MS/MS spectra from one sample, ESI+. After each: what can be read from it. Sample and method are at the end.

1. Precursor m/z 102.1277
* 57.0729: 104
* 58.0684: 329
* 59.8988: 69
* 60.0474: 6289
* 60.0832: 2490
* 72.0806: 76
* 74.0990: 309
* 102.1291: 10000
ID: Ion formula probably C6H16N+. Observed at 1.0 min.

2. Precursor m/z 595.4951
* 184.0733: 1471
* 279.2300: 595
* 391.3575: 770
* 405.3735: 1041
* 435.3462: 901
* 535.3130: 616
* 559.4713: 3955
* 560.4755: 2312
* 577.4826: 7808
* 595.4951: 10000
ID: Likely formula C36H66O6 ([M+H]+, ion C36H67O6+). Confidence 0.85. Observed at 2.1 min.
Annotated peaks: m/z 595.4951 C36H67O6+ (precursor); m/z 577.4826 C36H65O5+ (loss of H2O); m/z 559.4713 C36H63O4+ (loss of 2 H2O); m/z 435.3462 C27H47O4+; m/z 405.3735 C27H49O2+; m/z 391.3575 C26H47O2+; m/z 279.2300 C18H31O2+; m/z 184.0733 C9H12O4+•

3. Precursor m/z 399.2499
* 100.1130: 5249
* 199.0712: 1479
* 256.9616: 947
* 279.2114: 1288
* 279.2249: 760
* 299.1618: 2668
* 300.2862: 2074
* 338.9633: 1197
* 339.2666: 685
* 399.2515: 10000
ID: Ion formula probably C18H40O7P+. Observed at 2.3 min.

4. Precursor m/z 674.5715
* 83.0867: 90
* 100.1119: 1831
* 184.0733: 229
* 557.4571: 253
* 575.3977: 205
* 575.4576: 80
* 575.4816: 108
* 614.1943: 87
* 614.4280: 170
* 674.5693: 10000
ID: Low-mass fragments fit 100.1119 C6H14N+. Formula candidates: C42H76NO5+ 0.45. Observed at 2.7 min.

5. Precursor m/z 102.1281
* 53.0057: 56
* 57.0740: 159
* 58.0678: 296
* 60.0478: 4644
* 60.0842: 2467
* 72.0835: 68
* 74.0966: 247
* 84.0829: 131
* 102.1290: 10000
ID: Ion formula probably C6H16N+. Possibly formed in the source. Observed at 2.7 min.

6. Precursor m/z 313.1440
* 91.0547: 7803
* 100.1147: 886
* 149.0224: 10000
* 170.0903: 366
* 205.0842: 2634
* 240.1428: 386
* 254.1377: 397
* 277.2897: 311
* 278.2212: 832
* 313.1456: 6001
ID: Likely Benzyl butyl phthalate, CCCCOC(=O)c1ccccc1C(=O)OCc1ccccc1 or a close isomer (C19H20O4, [M+H]+). Class: Benzene and substituted derivatives. A better scan would help confirm this. Confidence 0.79. Observed at 2.8 min.
Annotated peaks: m/z 313.1456 C19H21O4+ (precursor); m/z 149.0224 C8H5O3+; m/z 91.0547 C7H7+
Candidates for C19H20O4 [M+H]+, with the chance of each: Benzyl butyl phthalate, CCCCOC(=O)c1ccccc1C(=O)OCc1ccccc1, p=79%; other, p=21%

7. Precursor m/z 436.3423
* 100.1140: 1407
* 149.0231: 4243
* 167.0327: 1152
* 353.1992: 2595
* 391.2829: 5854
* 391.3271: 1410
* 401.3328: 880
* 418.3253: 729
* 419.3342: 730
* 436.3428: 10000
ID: Composition C26H46NO4+; not identified further. A better scan would help confirm this. Observed at 2.9 min.

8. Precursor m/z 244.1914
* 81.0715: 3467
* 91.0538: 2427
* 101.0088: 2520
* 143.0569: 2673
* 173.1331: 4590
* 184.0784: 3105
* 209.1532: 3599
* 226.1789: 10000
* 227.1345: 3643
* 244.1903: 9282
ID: Likely formula C13H25NO3 ([M+H]+, ion C13H26NO3+). Observed at 3.0 min.

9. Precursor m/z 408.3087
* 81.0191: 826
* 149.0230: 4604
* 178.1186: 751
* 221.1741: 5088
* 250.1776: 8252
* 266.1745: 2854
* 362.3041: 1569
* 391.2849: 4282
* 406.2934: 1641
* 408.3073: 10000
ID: Mass differences fit CH2O2 to 362.3041. Formula candidates: C22H43NNaO4+ 0.09. Observed at 3.0 min.

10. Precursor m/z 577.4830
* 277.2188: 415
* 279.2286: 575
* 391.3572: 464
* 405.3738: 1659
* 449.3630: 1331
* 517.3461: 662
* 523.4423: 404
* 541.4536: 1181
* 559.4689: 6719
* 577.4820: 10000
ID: Ion formula probably C36H65O5+. Confidence 0.56. Observed at 3.2 min.
Annotated peaks: m/z 577.4820 C36H65O5+ (precursor); m/z 559.4689 C36H63O4+ (loss of H2O); m/z 449.3630 C28H49O4+; m/z 405.3738 C27H49O2+; m/z 391.3572 C26H47O2+

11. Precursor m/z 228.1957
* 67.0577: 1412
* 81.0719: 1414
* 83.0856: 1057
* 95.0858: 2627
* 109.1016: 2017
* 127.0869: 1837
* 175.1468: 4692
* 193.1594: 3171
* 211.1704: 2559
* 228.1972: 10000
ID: Composition C13H26NO2+; not identified further. Observed at 3.3 min.

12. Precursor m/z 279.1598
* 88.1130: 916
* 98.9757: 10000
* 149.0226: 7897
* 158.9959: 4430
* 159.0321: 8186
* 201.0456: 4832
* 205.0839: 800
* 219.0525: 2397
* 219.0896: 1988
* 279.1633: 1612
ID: Ion formula probably C16H23O4+. Possibly formed in the source. Some main peaks are unassigned, so the spectrum may be mixed. Observed at 3.4 min.

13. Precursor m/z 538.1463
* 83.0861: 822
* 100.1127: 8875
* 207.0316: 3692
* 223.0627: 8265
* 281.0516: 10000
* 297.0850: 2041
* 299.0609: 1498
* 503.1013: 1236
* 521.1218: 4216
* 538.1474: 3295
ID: Mass differences fit NH3 to 521.1218. Low-mass fragments fit 100.1127 C6H14N+, 83.0861 C6H11+. Observed at 4.0 min.

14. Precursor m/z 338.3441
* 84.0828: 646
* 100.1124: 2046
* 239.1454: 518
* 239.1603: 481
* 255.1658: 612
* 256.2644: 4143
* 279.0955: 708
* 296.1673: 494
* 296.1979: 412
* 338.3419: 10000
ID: Low-mass fragments fit 100.1124 C6H14N+. Observed at 4.1 min.

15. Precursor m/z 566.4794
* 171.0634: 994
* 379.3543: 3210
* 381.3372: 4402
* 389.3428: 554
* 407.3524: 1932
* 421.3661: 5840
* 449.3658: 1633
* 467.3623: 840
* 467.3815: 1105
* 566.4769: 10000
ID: Ion formula probably C34H64NO5+. Confidence 0.56. Observed at 4.4 min.
Annotated peaks: m/z 566.4769 C34H64NO5+ (precursor); m/z 467.3623 C27H49NO5+•; m/z 421.3661 C27H49O3+; m/z 407.3524 C26H47O3+; m/z 389.3428 C26H45O2+; m/z 381.3372 C24H45O3+

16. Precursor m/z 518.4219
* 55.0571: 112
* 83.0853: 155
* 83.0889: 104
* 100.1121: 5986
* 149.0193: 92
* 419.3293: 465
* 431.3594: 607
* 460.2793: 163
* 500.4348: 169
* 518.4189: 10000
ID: Low-mass fragments fit 100.1121 C6H14N+. Formula candidates: C32H56NO4+ 0.20. Observed at 4.6 min.

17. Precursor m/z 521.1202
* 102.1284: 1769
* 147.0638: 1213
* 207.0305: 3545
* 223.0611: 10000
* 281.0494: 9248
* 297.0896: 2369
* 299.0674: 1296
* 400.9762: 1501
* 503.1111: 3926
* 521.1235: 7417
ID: Likely siloxane background ion. Confidence 0.95. Observed at 4.6 min.

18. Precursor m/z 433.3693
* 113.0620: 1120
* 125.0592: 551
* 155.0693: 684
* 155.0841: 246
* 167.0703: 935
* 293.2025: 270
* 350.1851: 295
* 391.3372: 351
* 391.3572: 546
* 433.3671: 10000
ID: Ion formula probably C28H49O3+. A better scan would help confirm this. Observed at 4.7 min.

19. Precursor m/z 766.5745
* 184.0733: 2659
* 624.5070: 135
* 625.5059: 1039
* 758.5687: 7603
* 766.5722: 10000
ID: Composition C44H81NO7P+; not identified further. Observed at 6.2 min.

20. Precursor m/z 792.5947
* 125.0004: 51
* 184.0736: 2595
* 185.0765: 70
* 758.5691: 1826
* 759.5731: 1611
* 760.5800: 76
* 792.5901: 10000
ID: Probably PC O-38:6, C46H82NO7P, as [M+H]+. Observed at 6.2 min.

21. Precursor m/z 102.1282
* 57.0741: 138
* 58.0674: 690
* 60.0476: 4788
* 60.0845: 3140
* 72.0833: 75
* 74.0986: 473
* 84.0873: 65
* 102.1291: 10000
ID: Ion formula probably C6H16N+. Observed at 7.5 min.

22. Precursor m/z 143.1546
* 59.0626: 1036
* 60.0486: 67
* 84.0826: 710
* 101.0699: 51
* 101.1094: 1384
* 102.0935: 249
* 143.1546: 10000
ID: Ion formula probably C8H19N2+. The call may need more than this one scan. Observed at 7.5 min.

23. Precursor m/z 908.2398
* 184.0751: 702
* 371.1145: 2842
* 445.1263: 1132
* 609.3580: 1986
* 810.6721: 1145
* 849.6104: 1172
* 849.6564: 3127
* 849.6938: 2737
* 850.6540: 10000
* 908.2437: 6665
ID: Likely siloxane background ion. A better scan would help confirm this. Confidence 0.90. Observed at 7.6 min.

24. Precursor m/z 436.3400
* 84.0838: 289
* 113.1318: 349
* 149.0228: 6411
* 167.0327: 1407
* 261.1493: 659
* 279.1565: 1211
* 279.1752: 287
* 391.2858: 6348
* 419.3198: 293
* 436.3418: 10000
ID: Likely formula C26H42O4 ([M+NH4]+, ion C26H46NO4+). Class: Benzene and substituted derivatives. A better scan would help confirm this. Confidence 0.79. Observed at 8.1 min.
Annotated peaks: m/z 436.3418 C26H46NO4+ (precursor); m/z 391.2858 C24H39O4+ (loss of C2H7N); m/z 149.0228 C8H5O3+; m/z 113.1318 C8H17+

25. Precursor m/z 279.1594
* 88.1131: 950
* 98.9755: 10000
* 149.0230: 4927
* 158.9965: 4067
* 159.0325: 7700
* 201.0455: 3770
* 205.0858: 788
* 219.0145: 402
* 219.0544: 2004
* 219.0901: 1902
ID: Reads as calcium adduct ion (CaC10H27N2O4+). Confidence 0.73. Observed at 8.4 min.

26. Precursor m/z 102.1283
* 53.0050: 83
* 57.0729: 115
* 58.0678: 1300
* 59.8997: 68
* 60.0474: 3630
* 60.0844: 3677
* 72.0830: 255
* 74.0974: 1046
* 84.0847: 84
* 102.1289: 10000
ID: Ion formula probably C6H16N+. Observed at 8.5 min.

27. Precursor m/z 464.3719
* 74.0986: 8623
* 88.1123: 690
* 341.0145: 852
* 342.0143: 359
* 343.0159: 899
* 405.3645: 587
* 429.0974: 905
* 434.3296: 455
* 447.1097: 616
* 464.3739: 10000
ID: Ion formula probably C28H50NO4+. A better scan would help confirm this. Observed at 8.6 min.

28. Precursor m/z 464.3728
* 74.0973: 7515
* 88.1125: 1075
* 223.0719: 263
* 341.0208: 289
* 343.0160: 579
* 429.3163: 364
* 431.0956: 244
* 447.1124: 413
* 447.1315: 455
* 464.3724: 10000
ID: Ion formula probably C28H50NO4+. Class: Steroids and steroid derivatives. Confidence 0.76. Observed at 11.0 min.
Annotated peaks: m/z 464.3724 C28H50NO4+ (precursor); m/z 88.1125 C5H14N+; m/z 74.0973 C4H12N+

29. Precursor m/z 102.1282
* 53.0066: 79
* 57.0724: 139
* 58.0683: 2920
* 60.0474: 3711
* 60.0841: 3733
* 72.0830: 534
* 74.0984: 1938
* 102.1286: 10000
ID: Ion formula probably C6H16N+. Some main peaks are unassigned, so the spectrum may be mixed. Observed at 11.1 min.

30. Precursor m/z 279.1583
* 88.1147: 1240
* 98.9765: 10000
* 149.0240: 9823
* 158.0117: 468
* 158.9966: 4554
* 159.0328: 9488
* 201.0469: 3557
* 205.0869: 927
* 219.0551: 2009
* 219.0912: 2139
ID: Reads as calcium adduct ion (CaC10H27N2O4+). Confidence 0.73. Observed at 11.2 min.

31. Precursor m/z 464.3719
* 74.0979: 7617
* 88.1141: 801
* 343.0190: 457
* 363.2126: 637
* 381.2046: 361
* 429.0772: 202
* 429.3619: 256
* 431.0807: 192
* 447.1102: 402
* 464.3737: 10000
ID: Ion formula probably C28H50NO4+. A better scan would help confirm this. Observed at 11.3 min.

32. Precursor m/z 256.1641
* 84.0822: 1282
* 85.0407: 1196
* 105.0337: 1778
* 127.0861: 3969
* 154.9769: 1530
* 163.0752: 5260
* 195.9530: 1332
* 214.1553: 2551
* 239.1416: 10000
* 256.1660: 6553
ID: Ion formula probably C12H22N3O3+. Confidence 0.87. Observed at 15.6 min.
Annotated peaks: m/z 256.1660 C12H22N3O3+ (precursor); m/z 214.1553 C10H20N3O2+ (loss of C2H2O); m/z 163.0752 C10H11O2+ (loss of C2H11N3O); m/z 127.0861 C6H11N2O+; m/z 105.0337 C7H5O+; m/z 85.0407 C3H5N2O+

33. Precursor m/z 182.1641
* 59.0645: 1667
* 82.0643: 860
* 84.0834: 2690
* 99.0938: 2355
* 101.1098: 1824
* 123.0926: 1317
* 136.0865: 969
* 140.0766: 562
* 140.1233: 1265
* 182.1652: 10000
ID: Ion formula probably C10H20N3+. A better scan would help confirm this. Observed at 17.9 min.

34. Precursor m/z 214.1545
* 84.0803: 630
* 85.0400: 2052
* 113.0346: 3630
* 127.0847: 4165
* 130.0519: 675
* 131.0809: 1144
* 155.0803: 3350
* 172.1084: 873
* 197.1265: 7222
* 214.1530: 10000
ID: Mass differences fit C3H6 to 172.1084, C3H9N to 155.0803. Low-mass fragments fit 131.0809 C5H11N2O2+, 85.0400 C3H5N2O+, 84.0803 C5H10N+. Observed at 17.9 min.

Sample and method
Run type: pooled QC
Method: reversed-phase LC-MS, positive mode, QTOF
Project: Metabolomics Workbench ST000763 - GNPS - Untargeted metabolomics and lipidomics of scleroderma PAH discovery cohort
